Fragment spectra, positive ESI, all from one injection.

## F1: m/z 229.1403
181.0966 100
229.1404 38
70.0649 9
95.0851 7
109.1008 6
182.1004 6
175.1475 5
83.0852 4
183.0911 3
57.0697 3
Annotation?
The ion is C10H22NaO4+. This ion alone may not settle the call. Much of the strong signal is not assigned to this ion. Retention 587 s.

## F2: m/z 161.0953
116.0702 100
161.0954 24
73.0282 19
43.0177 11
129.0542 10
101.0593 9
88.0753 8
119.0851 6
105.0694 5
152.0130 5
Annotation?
The ion is C11H13O+. This ion alone may not settle the call. Much of the strong signal is not assigned to this ion. Retention 589 s.

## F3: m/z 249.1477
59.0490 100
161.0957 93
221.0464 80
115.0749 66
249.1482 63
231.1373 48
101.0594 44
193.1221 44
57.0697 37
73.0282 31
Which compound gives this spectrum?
Precursor loses H2O to 231.1373. Small ions: 115.0749 C6H11O2+, 101.0594 C5H9O2+, 73.0282 C3H5O2+, 59.0490 C3H7O+, 57.0697 C4H9+. Retention 589 s.

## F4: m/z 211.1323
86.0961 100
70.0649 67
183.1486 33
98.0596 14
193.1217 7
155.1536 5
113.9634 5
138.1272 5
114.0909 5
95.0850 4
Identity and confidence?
Small ions: 86.0961 C5H12N+. Retention 591 s.

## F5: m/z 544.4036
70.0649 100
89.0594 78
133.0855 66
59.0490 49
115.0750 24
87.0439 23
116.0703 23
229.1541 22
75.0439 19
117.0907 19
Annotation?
Ion formula probably C26H58NO10+. This spectrum alone may not be enough to confirm it. Retention 593 s.
Peak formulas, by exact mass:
59.0490 = C3H7O+
75.0439 = C3H7O2+
87.0439 = C4H7O2+
89.0594 = C4H9O2+
115.0750 = C6H11O2+
117.0907 = C6H13O2+
133.0855 = C6H13O3+

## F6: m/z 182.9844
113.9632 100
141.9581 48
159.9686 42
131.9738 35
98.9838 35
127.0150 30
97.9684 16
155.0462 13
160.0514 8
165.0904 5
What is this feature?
Probably not a sample metabolite as such: iron adduct ion, FeC5H7N2O2+. Retention 596 s.

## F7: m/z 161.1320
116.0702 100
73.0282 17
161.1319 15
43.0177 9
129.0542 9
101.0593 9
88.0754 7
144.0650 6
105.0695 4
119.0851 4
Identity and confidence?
Ion formula probably C12H17+. This spectrum alone may not be enough to confirm it. Much of the strong signal is not assigned to this ion. Retention 603 s.

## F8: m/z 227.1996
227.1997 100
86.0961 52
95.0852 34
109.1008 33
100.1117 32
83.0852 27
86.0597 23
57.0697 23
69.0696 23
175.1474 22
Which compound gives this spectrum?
Small ions: 109.1008 C8H13+, 95.0852 C7H11+, 83.0852 C6H11+, 69.0696 C5H9+, 57.0697 C4H9+. Retention 603 s.

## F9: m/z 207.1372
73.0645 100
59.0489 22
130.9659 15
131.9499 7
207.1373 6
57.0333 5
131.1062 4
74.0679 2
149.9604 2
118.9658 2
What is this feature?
Ion formula probably C13H19O2+. Retention 604 s.
Peak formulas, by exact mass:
57.0333 = C3H5O+
59.0489 = C3H7O+
73.0645 = C4H9O+
207.1373 = precursor

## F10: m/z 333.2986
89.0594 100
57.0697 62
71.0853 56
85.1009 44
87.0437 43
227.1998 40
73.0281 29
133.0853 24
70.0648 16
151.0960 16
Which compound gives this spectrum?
Small ions: 151.0960 C6H15O4+, 133.0853 C6H13O3+, 89.0594 C4H9O2+, 87.0437 C4H7O2+, 85.1009 C6H13+, 73.0281 C3H5O2+, 71.0853 C5H11+, 70.0648 C4H8N+, 57.0697 C4H9+. Retention 604 s.

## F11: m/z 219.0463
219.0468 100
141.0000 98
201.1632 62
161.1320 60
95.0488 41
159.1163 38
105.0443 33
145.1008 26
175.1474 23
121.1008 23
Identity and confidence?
C12H10O2S, seen as [M+H]+; assigned to Diphenylsulfone, O=S(=O)(c1ccccc1)c1ccccc1. Retention 604 s.

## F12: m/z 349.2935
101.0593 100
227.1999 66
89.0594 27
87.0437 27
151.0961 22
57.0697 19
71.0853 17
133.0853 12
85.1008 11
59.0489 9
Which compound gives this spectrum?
Tentatively 2-[2-[2-(2-undecoxyethoxy)ethoxy]ethoxy]ethanol, CCCCCCCCCCCOCCOCCOCCOCCO or a related isomer (C19H40O5, [M+H]+). Class: Organooxygen compounds. Retention 610 s.
Structure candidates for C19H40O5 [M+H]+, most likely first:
0.40 2-[2-[2-(2-undecoxyethoxy)ethoxy]ethoxy]ethanol, CCCCCCCCCCCOCCOCCOCCOCCO
0.04 2-[2-[2-[2-(3-methyldecoxy)ethoxy]ethoxy]ethoxy]ethanol, CCCCCCCC(C)CCOCCOCCOCCOCCO
0.04 2-[2-[2-[2-(2-methyldecoxy)ethoxy]ethoxy]ethoxy]ethanol, CCCCCCCCC(C)COCCOCCOCCOCCO
0.52 something else
Peak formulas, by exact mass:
57.0697 = C4H9+
59.0489 = C3H7O+
71.0853 = C5H11+
85.1008 = C6H13+
87.0437 = C4H7O2+
101.0593 = C5H9O2+
151.0961 = C6H15O4+

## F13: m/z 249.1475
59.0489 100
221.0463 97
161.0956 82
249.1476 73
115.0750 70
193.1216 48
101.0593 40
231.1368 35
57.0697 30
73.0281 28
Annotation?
Precursor loses H2O to 231.1368. Small ions: 115.0750 C6H11O2+, 101.0593 C5H9O2+, 73.0281 C3H5O2+, 59.0489 C3H7O+, 57.0697 C4H9+. Retention 611 s.

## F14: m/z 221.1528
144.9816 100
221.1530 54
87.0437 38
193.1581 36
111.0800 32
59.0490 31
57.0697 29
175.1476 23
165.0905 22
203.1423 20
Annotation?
Likely formula C14H20O2 ([M+H]+, ion C14H21O2+). Retention 611 s.
Peak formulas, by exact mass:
57.0697 = C4H9+
59.0490 = C3H7O+
87.0437 = C4H7O2+
111.0800 = C7H11O+
165.0905 = C10H13O2+
175.1476 = C13H19+
193.1581 = C13H21O+
203.1423 = C14H19O+
221.1530 = precursor

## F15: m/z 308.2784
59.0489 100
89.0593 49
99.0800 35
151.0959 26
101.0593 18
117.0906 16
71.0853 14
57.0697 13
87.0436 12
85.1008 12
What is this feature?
Likely formula C16H34O4 ([M+NH4]+, ion C16H38NO4+). Retention 612 s.
Peak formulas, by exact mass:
57.0697 = C4H9+
59.0489 = C3H7O+
71.0853 = C5H11+
85.1008 = C6H13+
87.0436 = C4H7O2+
99.0800 = C6H11O+
101.0593 = C5H9O2+
117.0906 = C6H13O2+
151.0959 = C6H15O4+

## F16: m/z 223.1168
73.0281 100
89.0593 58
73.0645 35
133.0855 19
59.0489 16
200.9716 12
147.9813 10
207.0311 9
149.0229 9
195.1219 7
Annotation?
Tentatively 2-[2-[2-(2-hydroxyethoxy)ethoxy]ethoxy]ethyl formate, O=COCCOCCOCCOCCO (C9H18O6, [M+H]+). Retention 612 s.
Structure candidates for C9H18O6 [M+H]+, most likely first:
0.50 2-[2-[2-(2-hydroxyethoxy)ethoxy]ethoxy]ethyl formate, O=COCCOCCOCCOCCO
0.50 something else
Peak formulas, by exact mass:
59.0489 = C3H7O+
73.0281 = C3H5O2+
73.0645 = C4H9O+
89.0593 = C4H9O2+
133.0855 = C6H13O3+
195.1219 = C8H19O5+

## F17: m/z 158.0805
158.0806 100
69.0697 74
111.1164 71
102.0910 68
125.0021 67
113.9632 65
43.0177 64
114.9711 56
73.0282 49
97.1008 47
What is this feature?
Ion formula probably C7H12NO3+. This spectrum alone may not be enough to confirm it. Retention 612 s.

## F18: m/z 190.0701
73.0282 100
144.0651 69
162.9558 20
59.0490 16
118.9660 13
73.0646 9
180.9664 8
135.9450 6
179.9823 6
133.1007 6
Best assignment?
Likely formula C7H11NO5 ([M+H]+, ion C7H12NO5+). Retention 613 s.
Peak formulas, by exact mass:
59.0490 = C3H7O+
73.0282 = C3H5O2+
73.0646 = C4H9O+
144.0651 = C6H10NO3+

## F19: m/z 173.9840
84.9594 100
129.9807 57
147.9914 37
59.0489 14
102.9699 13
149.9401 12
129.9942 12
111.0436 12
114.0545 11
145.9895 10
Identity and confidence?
Precursor loses CO to 145.9895, CO2 to 129.9942. Retention 613 s.

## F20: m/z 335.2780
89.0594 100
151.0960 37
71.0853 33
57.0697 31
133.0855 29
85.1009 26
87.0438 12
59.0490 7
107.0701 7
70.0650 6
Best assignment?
Tentatively 2-[2-[2-(2-decoxyethoxy)ethoxy]ethoxy]ethanol, CCCCCCCCCCOCCOCCOCCOCCO or a related isomer (C18H38O5, [M+H]+). Retention 614 s.
Structure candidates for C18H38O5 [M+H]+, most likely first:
0.67 2-[2-[2-(2-decoxyethoxy)ethoxy]ethoxy]ethanol, CCCCCCCCCCOCCOCCOCCOCCO
0.33 something else
Peak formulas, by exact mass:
57.0697 = C4H9+
59.0490 = C3H7O+
71.0853 = C5H11+
85.1009 = C6H13+
87.0438 = C4H7O2+
107.0701 = C4H11O3+
151.0960 = C6H15O4+

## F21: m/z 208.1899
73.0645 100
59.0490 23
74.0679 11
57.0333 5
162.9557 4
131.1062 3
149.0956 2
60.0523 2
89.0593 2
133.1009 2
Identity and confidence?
Likely formula C10H22O3 ([M+NH4]+, ion C10H26NO3+). Class: Organooxygen compounds. Retention 616 s.
Peak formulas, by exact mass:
57.0333 = C3H5O+
59.0490 = C3H7O+
73.0645 = C4H9O+

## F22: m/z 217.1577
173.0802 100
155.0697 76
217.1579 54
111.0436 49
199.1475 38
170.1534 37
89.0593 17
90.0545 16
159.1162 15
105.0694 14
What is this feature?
Ion formula probably C15H21O+. Much of the strong signal is not assigned to this ion. Retention 617 s.

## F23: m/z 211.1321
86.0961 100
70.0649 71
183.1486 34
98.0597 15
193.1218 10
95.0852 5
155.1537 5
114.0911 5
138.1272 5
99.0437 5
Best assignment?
Small ions: 95.0852 C7H11+, 86.0961 C5H12N+. Retention 618 s.

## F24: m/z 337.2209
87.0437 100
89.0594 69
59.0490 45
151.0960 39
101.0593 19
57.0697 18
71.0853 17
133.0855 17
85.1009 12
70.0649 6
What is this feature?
Likely formula C16H32O7 ([M+H]+, ion C16H33O7+). Retention 618 s.
Peak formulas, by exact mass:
57.0697 = C4H9+
59.0490 = C3H7O+
71.0853 = C5H11+
85.1009 = C6H13+
87.0437 = C4H7O2+
89.0594 = C4H9O2+
101.0593 = C5H9O2+
133.0855 = C6H13O3+
151.0960 = C6H15O4+

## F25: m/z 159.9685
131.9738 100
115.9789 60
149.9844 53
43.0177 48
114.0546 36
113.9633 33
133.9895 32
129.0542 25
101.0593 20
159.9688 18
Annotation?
Probably not a sample metabolite as such: iron adduct ion, FeC3H6NO3+. Retention 619 s.

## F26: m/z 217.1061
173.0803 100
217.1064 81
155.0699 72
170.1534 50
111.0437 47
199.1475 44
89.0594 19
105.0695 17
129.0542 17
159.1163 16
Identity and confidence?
Ion formula probably C10H17O5+. Retention 619 s.
Peak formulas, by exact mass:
89.0594 = C4H9O2+
105.0695 = C8H9+
111.0437 = C6H7O2+
129.0542 = C6H9O3+
155.0699 = C8H11O3+
173.0803 = C8H13O4+
217.1064 = precursor

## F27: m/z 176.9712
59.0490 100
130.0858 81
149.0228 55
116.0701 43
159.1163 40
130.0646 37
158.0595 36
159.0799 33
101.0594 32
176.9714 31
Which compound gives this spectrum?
Unknown. Retention 619 s.

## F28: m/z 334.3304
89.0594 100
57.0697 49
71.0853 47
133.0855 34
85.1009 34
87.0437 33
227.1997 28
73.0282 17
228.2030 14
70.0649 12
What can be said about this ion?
Likely formula C19H40O3 ([M+NH4]+, ion C19H44NO3+). Retention 621 s.
Structure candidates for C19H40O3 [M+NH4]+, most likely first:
0.46 2-(2-pentadecoxyethoxy)ethanol, CCCCCCCCCCCCCCCOCCOCCO
0.54 something else
Peak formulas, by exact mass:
57.0697 = C4H9+
71.0853 = C5H11+
73.0282 = C3H5O2+
85.1009 = C6H13+
87.0437 = C4H7O2+

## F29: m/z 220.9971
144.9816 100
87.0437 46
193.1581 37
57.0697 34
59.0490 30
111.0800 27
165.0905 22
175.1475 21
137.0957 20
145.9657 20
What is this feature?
Precursor loses C2H5NO2 to 145.9657. Retention 621 s.

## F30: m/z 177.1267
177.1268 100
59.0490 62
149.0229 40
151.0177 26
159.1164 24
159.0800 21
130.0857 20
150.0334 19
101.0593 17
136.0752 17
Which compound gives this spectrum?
Likely formula C12H16O ([M+H]+, ion C12H17O+). Retention 622 s.

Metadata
Species: Archangium primigenium
Mass spectrometer: Orbitrap Fusion
Method: Orbitrap Fusion
Project: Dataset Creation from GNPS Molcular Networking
Keywords: Archangium
